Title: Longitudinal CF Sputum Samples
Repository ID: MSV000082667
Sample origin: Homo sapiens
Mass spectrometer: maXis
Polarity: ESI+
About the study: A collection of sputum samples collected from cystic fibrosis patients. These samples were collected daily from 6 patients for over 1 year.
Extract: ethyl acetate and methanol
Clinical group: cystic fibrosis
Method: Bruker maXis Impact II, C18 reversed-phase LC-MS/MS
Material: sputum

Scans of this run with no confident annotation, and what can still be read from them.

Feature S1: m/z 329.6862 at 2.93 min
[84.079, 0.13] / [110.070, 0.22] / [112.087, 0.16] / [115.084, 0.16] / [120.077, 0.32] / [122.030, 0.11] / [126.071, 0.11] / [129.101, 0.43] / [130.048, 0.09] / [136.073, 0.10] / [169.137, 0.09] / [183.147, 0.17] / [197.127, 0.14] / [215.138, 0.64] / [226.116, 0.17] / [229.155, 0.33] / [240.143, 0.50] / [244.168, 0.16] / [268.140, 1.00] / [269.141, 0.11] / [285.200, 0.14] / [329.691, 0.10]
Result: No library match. Formula: undetermined.

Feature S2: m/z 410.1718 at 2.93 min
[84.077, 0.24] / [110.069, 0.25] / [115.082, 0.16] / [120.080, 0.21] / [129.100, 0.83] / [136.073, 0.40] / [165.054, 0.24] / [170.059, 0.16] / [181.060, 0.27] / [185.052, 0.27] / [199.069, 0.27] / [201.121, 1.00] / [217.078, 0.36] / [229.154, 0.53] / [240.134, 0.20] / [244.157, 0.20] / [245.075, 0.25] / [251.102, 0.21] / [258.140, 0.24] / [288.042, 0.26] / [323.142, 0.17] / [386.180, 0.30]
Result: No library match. Formula: undetermined. Fragments with one fitting formula: 120.080 C8H10N+.

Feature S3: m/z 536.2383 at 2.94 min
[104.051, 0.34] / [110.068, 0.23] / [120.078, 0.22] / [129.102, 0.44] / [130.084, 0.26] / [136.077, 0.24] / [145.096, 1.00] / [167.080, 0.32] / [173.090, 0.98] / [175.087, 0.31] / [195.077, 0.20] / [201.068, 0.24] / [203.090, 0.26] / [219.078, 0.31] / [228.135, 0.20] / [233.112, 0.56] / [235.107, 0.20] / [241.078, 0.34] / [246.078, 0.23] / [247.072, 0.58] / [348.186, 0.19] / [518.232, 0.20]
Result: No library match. Formula: undetermined. Fragments with one fitting formula: 173.090 C7H13N2O3+, 129.102 C6H13N2O+.

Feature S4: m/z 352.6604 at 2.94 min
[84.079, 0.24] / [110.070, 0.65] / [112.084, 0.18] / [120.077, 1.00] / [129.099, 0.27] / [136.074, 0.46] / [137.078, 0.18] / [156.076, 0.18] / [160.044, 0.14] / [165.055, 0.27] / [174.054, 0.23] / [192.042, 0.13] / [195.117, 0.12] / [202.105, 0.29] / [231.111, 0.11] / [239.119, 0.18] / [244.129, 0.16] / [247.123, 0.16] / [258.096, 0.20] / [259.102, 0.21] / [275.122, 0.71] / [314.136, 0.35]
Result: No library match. Formula: undetermined. Fragments with one fitting formula: 84.079 C5H10N+.

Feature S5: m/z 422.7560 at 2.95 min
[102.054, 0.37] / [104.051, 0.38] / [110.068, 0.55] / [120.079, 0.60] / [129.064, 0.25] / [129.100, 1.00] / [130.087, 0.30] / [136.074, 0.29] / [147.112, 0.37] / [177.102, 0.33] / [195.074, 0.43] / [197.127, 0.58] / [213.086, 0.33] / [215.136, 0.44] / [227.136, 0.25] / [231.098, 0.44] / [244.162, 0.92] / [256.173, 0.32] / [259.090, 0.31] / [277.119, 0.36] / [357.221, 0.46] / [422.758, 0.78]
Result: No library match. Formula: undetermined. Fragments with one fitting formula: 129.064 C5H9N2O2+, 102.054 C4H8NO2+.

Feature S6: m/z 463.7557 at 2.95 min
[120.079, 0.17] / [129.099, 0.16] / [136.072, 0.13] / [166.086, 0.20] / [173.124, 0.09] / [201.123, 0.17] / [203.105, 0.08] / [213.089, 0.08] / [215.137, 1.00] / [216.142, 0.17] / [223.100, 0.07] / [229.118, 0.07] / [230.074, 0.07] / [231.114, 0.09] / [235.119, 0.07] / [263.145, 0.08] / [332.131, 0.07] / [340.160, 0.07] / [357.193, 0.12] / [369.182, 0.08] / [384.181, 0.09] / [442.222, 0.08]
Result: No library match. Formula: undetermined. Fragments with one fitting formula: 120.079 C8H10N+.

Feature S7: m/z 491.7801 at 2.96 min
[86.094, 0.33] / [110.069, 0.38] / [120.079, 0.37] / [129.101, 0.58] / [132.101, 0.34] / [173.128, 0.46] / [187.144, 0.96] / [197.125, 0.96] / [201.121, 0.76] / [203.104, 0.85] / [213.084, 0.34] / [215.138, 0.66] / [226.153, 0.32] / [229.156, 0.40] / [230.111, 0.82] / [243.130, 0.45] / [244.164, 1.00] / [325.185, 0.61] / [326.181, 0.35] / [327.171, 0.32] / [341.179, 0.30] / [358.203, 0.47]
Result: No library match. Formula: undetermined. Fragments with one fitting formula: 132.101 C6H14NO2+, 129.101 C6H13N2O+, 120.079 C8H10N+.

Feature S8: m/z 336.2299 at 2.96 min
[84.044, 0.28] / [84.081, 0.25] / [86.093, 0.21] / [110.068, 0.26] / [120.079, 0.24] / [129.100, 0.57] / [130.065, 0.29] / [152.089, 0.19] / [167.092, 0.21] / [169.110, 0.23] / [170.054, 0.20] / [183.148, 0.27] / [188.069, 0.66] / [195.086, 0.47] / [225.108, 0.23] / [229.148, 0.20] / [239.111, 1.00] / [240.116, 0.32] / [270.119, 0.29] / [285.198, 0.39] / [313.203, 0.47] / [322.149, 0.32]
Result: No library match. Formula: undetermined. Fragments with one fitting formula: 120.079 C8H10N+, 84.081 C5H10N+, 84.044 C4H6NO+.

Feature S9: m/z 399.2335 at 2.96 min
[84.040, 0.16] / [84.077, 0.13] / [86.095, 0.18] = C5H12N+ / [102.050, 0.09] / [110.070, 0.15] = C5H8N3+ / [112.083, 0.11] / [115.085, 0.27] = C5H11N2O+ / [129.098, 0.08] / [141.102, 0.12] / [155.090, 0.08] / [157.105, 0.08] / [158.095, 0.08] = C11H12N+ / [173.089, 0.10] / [176.115, 0.09] / [181.098, 0.16] / [209.094, 0.33] / [227.101, 0.14] = C10H15N2O4+ / [269.125, 0.11] / [271.176, 0.10] / [286.149, 1.00] / [287.148, 0.11] = C15H19N4O2+ / [399.230, 0.27] = precursor
Result: Tentative composition C17H31N6O5+. This scan alone may not settle the call. Confidence 0.73.

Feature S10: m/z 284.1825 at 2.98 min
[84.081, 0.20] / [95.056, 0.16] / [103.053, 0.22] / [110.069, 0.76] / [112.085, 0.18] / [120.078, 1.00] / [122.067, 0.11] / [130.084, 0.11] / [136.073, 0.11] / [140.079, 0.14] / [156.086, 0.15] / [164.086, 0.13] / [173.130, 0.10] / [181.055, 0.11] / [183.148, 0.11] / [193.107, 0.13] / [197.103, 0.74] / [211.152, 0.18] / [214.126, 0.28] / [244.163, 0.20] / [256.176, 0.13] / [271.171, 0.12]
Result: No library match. Formula: undetermined. Fragments with one fitting formula: 112.085 C5H10N3+, 84.081 C5H10N+.

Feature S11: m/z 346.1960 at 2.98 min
[86.094, 0.13] = C5H12N+ / [110.069, 0.31] = C5H8N3+ / [129.099, 0.23] / [132.098, 0.10] / [141.099, 0.10] / [142.083, 0.12] / [170.056, 0.15] = C8H10O4+• / [183.114, 0.21] = C14H15+ / [185.087, 0.09] / [187.107, 0.24] = C11H13N3+• / [187.142, 0.12] = C9H19N2O2+ / [200.140, 0.12] / [201.123, 1.00] = C12H15N3+• / [202.128, 0.15] / [215.098, 0.15] / [223.104, 0.10] / [225.097, 0.11] = C11H15NO4+• / [229.116, 0.09] = C10H17N2O4+ / [229.158, 0.10] / [240.132, 0.13] = C11H18N3O3+ / [244.168, 0.23] / [267.104, 0.10]
Result: Likely formula C15H27N3O6 ([M+H]+, ion C15H28N3O6+). This scan alone may not settle the call. Confidence 0.93.
Ranked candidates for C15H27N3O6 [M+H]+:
  Asp-Ile-Val, CCC(C)C(NC(=O)C(N)CC(=O)O)C(=O)NC(C(=O)O)C(C)C (13%)
  Asp-Leu-Val, CC(C)CC(NC(=O)C(N)CC(=O)O)C(=O)NC(C(=O)O)C(C)C (11%)
  other (76%)

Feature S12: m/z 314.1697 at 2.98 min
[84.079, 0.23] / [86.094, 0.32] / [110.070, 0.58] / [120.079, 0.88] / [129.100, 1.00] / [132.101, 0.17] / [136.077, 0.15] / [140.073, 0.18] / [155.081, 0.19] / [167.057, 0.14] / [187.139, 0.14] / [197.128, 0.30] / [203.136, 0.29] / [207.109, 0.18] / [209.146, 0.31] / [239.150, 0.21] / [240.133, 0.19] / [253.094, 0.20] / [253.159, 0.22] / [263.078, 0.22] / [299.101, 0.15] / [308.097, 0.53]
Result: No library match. Formula candidates: C14H24N3O5+ (65% of fragment height). Fragments with one fitting formula: 84.079 C5H10N+.

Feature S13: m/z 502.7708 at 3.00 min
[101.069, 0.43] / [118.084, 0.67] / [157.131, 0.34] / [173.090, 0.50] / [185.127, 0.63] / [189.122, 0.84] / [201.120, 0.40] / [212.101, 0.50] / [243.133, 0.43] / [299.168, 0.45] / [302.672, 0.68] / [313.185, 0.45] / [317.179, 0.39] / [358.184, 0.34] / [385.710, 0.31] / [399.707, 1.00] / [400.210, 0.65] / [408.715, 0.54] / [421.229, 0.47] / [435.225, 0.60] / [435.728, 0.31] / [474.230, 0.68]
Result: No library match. Formula: undetermined. Fragments with one fitting formula: 173.090 C7H13N2O3+, 101.069 C4H9N2O+.

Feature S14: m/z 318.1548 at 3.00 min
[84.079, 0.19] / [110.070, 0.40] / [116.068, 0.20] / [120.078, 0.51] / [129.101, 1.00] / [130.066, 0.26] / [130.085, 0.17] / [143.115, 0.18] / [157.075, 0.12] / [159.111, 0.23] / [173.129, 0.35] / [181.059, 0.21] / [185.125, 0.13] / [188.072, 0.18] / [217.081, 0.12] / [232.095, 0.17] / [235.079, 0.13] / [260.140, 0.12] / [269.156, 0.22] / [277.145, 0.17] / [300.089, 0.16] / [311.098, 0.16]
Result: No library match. Formula: undetermined. Fragments with one fitting formula: 110.070 C5H8N3+, 84.079 C5H10N+.

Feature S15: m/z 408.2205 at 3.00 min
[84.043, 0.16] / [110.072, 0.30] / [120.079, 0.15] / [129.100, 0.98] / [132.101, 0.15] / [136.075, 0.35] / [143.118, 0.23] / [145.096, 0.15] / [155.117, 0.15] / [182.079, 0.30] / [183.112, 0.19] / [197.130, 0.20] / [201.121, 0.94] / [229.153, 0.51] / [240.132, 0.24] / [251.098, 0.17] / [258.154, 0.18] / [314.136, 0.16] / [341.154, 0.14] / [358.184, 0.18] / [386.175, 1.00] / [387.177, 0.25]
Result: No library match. Formula: undetermined. Fragments with one fitting formula: 155.117 C8H15N2O+, 143.118 C7H15N2O+, 136.075 C8H10NO+, 120.079 C8H10N+, 84.043 C4H6NO+.

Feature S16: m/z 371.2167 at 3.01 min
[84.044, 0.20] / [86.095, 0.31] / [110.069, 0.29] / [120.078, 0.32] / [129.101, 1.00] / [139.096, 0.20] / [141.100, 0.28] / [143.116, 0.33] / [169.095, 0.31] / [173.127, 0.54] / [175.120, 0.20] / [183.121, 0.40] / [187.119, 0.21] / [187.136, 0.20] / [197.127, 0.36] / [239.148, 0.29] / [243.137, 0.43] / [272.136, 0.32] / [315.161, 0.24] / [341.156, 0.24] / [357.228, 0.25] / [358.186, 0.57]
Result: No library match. Formula: undetermined. Fragments with one fitting formula: 139.096 C6H11N4+, 86.095 C5H12N+, 84.044 C4H6NO+.

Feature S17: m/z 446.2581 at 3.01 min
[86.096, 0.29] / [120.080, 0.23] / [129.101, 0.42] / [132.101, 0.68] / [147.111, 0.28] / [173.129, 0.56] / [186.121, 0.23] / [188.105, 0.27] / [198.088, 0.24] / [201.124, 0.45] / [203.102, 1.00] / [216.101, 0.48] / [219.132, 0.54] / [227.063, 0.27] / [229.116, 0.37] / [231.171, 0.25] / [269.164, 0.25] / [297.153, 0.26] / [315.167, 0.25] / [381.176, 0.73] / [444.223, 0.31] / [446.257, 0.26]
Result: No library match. Formula: undetermined. Fragments with one fitting formula: 120.080 C8H10N+, 86.096 C5H12N+.

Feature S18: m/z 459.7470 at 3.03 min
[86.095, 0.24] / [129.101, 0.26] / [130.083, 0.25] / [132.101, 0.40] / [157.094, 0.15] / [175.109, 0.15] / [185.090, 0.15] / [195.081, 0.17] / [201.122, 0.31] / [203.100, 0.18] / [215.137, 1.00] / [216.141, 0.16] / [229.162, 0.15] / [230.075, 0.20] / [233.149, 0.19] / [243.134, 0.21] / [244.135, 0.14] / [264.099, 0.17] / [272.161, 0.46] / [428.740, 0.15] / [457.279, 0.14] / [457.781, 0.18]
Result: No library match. Formula: undetermined. Fragments with one fitting formula: 86.095 C5H12N+.

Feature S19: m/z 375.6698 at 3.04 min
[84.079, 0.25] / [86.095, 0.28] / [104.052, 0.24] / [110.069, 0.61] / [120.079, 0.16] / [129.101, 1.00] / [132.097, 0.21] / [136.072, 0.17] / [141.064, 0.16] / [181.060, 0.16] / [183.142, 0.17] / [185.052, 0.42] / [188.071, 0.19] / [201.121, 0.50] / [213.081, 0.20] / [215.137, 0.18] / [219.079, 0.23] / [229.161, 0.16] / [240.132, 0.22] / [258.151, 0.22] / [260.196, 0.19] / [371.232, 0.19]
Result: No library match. Formula: undetermined. Fragments with one fitting formula: 141.064 C6H9N2O2+, 86.095 C5H12N+, 84.079 C5H10N+.

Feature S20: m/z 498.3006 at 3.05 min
[110.069, 0.18] = C5H8N3+ / [112.085, 0.11] = C5H10N3+ / [120.081, 0.10] / [129.099, 0.14] / [132.099, 0.11] / [136.073, 0.13] = C6H8N4+• / [142.084, 0.08] / [187.103, 0.11] / [209.091, 0.12] = C10H13N2O3+ / [226.118, 0.11] / [230.112, 0.08] / [240.144, 0.21] = C10H18N5O2+ / [243.132, 0.10] / [251.112, 0.16] = C11H15N4O3+ / [268.139, 0.36] = C11H18N5O3+ / [286.149, 0.15] / [336.198, 0.11] = C16H26N5O3+ / [364.190, 0.09] = C12H26N7O6+ / [399.232, 0.50] = C17H31N6O5+ / [400.229, 0.08] = C21H30N5O3+ / [457.288, 0.09] = C21H39N5O6+• / [498.302, 1.00] = precursor
Result: Likely formula C22H39N7O6 ([M+H]+, ion C22H40N7O6+). This scan alone may not settle the call. Confidence 0.89.
Ranked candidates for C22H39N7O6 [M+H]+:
  CC(C)CC(NC(=O)C(CCCNC(=N)N)NC(=O)C1CCC(=O)N1)C(=O)NC(C(=O)O)C(C)C (in silico) (10%)
  CCC(C)C(NC(=O)C(CCCNC(=N)N)NC(=O)C1CCC(=O)N1)C(=O)NC(C(=O)O)C(C)C (in silico) (4%)
  other (86%)

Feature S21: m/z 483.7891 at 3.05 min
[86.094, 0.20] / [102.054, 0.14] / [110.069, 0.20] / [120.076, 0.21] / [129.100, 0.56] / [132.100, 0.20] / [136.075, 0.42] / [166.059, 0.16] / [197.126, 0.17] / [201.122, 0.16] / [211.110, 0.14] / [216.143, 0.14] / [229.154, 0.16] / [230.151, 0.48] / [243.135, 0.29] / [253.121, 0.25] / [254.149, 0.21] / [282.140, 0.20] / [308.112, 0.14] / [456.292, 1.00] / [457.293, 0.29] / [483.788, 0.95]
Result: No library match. Formula: undetermined. Fragments with one fitting formula: 136.075 C8H10NO+, 102.054 C4H8NO2+.

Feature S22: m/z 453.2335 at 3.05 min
[86.096, 0.16] = C5H12N+ / [110.070, 0.17] = C5H8N3+ / [120.080, 0.17] = C8H10N+ / [129.100, 0.18] / [130.083, 0.11] / [130.102, 0.10] / [136.074, 1.00] = C8H10NO+ / [137.078, 0.23] / [141.099, 0.06] / [151.085, 0.07] = C8H11N2O+ / [159.091, 0.07] = C10H11N2+ / [173.126, 0.49] = C8H17N2O2+ / [175.072, 0.07] / [188.066, 0.06] / [195.092, 0.07] / [197.128, 0.07] = C10H17N2O2+ / [207.117, 0.10] / [209.101, 0.10] = C9H13N4O2+ / [234.122, 0.07] = C12H16N3O2+ / [244.096, 0.06] = C14H14NO3+ / [253.120, 0.11] / [346.168, 0.07]
Result: Tentative composition C21H33N4O7+. Confidence 0.58.
Ranked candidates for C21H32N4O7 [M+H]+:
  CC(C)CC(NC(=O)C(N)CO)C(=O)NC(Cc1ccc(O)cc1)C(=O)NC(C)C(=O)O (38%)
  other (62%)
